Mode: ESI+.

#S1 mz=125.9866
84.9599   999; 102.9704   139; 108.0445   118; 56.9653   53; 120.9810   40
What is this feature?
Probably not a sample metabolite as such: calcium adduct ion, CaC3H4NO2+. Confidence 0.65. Retention time: 120 s.

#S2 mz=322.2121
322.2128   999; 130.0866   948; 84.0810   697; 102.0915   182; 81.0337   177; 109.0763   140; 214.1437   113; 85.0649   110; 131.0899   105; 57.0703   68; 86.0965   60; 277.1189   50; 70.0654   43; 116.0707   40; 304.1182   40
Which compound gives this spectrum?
Likely formula C17H27N3O3 ([M+H]+, ion C17H28N3O3+). This scan alone may not settle the call. Confidence 0.71. Retention time: 109 s.
Fragment ions: 57.0703 C4H9+; 70.0654 C4H8N+; 81.0337 C5H5O+; 84.0810 C5H10N+; 85.0649 C5H9O+; 86.0965 C5H12N+; 102.0915 C5H12NO+; 109.0763 C6H9N2+; 116.0707 C5H10NO2+; 130.0866 C6H12NO2+; 214.1437 C11H20NO3+; 322.2128 C17H28N3O3+ precursor

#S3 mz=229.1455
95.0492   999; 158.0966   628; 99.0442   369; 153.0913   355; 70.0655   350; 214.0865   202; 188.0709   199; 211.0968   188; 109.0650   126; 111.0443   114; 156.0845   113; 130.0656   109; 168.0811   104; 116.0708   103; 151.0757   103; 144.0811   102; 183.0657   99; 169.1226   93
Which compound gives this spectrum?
Low-mass fragments fit 169.1226 C10H17O2+, 158.0966 C11H12N+, 144.0811 C10H10N+, 130.0656 C9H8N+, 111.0443 C6H7O2+, 109.0650 C7H9O+, 99.0442 C5H7O2+, 95.0492 C6H7O+, 70.0655 C4H8N+. Often a marker: 70.0655 (proline immonium); isomers are possible. No confident formula. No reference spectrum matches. Retention time: 128 s.

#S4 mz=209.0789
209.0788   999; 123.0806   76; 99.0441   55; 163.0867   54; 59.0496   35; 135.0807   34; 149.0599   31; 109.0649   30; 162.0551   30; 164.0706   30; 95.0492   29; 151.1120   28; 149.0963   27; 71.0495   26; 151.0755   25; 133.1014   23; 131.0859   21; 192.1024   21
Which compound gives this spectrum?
Low-mass fragments fit 123.0806 C8H11O+, 109.0649 C7H9O+, 99.0441 C5H7O2+, 95.0492 C6H7O+, 71.0495 C4H7O+, 59.0496 C3H7O+. No confident formula. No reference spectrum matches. Retention time: 137 s.

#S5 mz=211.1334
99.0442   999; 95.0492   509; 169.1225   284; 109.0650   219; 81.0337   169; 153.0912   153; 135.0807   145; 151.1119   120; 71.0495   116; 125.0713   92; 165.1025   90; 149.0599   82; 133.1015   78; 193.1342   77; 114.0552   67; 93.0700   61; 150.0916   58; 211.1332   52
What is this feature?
Likely formula C12H18O3 ([M+H]+, ion C12H19O3+). Confidence 0.87. Retention time: 128 s.
Fragment ions: 71.0495 C4H7O+; 81.0337 C5H5O+; 93.0700 C7H9+; 95.0492 C6H7O+; 99.0442 C5H7O2+; 109.0650 C7H9O+; 133.1015 C10H13+; 135.0807 C9H11O+; 149.0599 C9H9O2+; 151.1119 C10H15O+; 153.0912 C9H13O2+; 169.1225 C10H17O2+; 211.1332 C12H19O3+ precursor

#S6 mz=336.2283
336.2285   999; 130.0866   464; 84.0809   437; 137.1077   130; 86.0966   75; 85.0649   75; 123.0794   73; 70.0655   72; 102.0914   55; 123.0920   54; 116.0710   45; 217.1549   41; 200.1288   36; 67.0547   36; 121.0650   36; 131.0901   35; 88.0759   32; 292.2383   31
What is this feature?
Likely formula C18H29N3O3 ([M+H]+, ion C18H30N3O3+). This scan alone may not settle the call. Confidence 0.79. Retention time: 139 s.
Fragment ions: 67.0547 C5H7+; 70.0655 C4H8N+; 84.0809 C5H10N+; 85.0649 C5H9O+; 86.0966 C5H12N+; 88.0759 C4H10NO+; 102.0914 C5H12NO+; 116.0710 C5H10NO2+; 121.0650 C8H9O+; 123.0794 C6H9N3+•; 123.0920 C7H11N2+; 130.0866 C6H12NO2+; 137.1077 C8H13N2+; 200.1288 C10H18NO3+; 217.1549 C10H21N2O3+; 292.2383 C17H30N3O+; 336.2285 C18H30N3O3+ precursor
Possible structures for C18H29N3O3 [M+H]+ (probability): CC(=O)NCCCCNCCCNC(=O)CCc1ccc(O)cc1 (in silico) 0.16; something else 0.84

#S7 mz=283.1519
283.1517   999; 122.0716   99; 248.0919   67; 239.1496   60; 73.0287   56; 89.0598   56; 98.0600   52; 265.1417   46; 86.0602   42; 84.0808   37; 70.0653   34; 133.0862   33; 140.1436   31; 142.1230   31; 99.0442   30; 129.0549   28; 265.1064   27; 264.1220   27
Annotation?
Losses from the precursor: H2O to 265.1417. Low-mass fragments fit 142.1230 C8H16NO+, 140.1436 C9H18N+, 133.0862 C6H13O3+, 129.0549 C6H9O3+, 122.0716 C6H8N3+, 99.0442 C5H7O2+, 98.0600 C5H8NO+, 89.0598 C4H9O2+, 86.0602 C4H8NO+, 84.0808 C5H10N+, 73.0287 C3H5O2+, 70.0653 C4H8N+. Often a marker: 133.0862 (polyethylene glycol unit), 89.0598 (polyethylene glycol unit), 84.0808 (lysine or pipecolate immonium); isomers are possible. No confident formula. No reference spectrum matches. Retention time: 107 s.

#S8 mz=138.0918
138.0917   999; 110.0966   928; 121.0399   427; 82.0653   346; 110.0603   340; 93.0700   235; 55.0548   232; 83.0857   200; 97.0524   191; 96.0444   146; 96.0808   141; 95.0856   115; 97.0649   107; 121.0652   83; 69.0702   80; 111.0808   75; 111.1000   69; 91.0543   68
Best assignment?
Ion formula probably C8H12NO+. Confidence 0.85. Retention time: 135 s.
Fragment ions: 55.0548 C4H7+; 69.0702 C5H9+; 82.0653 C5H8N+; 83.0857 C6H11+; 91.0543 C7H7+; 93.0700 C7H9+; 95.0856 C7H11+; 96.0444 C5H6NO+; 96.0808 C6H10N+; 97.0649 C6H9O+; 110.0603 C6H8NO+; 110.0966 C7H12N+; 111.0808 C7H11O+; 121.0652 C8H9O+; 138.0917 C8H12NO+ precursor

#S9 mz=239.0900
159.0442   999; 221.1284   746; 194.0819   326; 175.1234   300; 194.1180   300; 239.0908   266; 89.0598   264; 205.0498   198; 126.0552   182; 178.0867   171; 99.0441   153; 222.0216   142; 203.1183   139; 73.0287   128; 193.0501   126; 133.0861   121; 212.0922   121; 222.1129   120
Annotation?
Low-mass fragments fit 133.0861 C6H13O3+, 99.0441 C5H7O2+, 89.0598 C4H9O2+, 73.0287 C3H5O2+. Often a marker: 89.0598 (polyethylene glycol unit); isomers are possible. No confident formula. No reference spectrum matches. Retention time: 144 s.

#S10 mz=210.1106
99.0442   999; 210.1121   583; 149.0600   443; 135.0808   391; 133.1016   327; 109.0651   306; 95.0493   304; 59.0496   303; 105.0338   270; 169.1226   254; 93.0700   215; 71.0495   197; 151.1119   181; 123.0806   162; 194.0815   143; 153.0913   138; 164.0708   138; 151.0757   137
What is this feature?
Low-mass fragments fit 99.0442 C5H7O2+, 93.0700 C7H9+, 71.0495 C4H7O+, 59.0496 C3H7O+. No confident formula. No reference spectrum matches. Retention time: 136 s.

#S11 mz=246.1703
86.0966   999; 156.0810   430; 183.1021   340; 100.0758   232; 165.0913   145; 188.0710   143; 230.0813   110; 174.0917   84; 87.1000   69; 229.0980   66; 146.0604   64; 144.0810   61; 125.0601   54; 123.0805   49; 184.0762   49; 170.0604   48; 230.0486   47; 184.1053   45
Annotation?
Ion formula probably C12H24NO4+. Likely class: Carboxylic acids and derivatives. Confidence 0.81. Retention time: 111 s.
Fragment ions: 86.0966 C5H12N+; 100.0758 C5H10NO+; 123.0805 C8H11O+; 125.0601 C7H9O2+; 144.0810 C10H10N+; 165.0913 C10H13O2+; 183.1021 C10H15O3+

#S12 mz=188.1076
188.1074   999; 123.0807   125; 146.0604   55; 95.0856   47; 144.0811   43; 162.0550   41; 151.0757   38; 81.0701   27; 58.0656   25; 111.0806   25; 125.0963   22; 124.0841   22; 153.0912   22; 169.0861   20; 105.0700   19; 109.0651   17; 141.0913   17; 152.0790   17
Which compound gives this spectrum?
Ion formula probably C12H14NO+. This ion alone may not settle the call. Confidence 0.68. Retention time: 108 s.
Fragment ions: 58.0656 C3H8N+; 81.0701 C6H9+; 95.0856 C7H11+; 105.0700 C8H9+; 109.0651 C7H9O+; 111.0806 C7H11O+; 123.0807 C8H11O+; 144.0811 C10H10N+; 146.0604 C9H8NO+; 188.1074 C12H14NO+ precursor

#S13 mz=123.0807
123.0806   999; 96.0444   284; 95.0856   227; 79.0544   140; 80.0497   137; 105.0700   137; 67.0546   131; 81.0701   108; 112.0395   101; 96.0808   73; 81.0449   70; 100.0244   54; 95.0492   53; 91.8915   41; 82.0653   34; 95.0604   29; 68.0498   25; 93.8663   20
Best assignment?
The ion is C8H11O+. Retention time: 108 s.

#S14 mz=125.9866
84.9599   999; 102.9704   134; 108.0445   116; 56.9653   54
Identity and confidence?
Probably not a sample metabolite as such: calcium adduct ion, CaC3H4NO2+. Confidence 0.65. Retention time: 132 s.

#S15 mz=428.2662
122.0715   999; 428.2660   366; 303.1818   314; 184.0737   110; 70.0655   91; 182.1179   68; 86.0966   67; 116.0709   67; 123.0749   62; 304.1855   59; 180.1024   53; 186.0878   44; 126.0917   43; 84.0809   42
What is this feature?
Ion formula probably C23H34N5O3+. Confidence 0.76. Retention time: 153 s.
Fragment ions: 70.0655 C4H8N+; 84.0809 C5H10N+; 86.0966 C5H12N+; 116.0709 C5H10NO2+; 122.0715 C6H8N3+; 126.0917 C7H12NO+; 180.1024 C10H14NO2+; 182.1179 C10H16NO2+; 184.0737 C10H8N4+•; 186.0878 C7H12N3O3+; 303.1818 C16H23N4O2+; 428.2660 C23H34N5O3+ precursor

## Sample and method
Organism or sample type: Homo sapiens
Acquired on: Q Exactive
Study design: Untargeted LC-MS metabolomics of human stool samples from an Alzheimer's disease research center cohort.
Run details: material: stool
Title: U19 Stanford ADRC Samples
Keywords: metabolomics, stool samples
MassIVE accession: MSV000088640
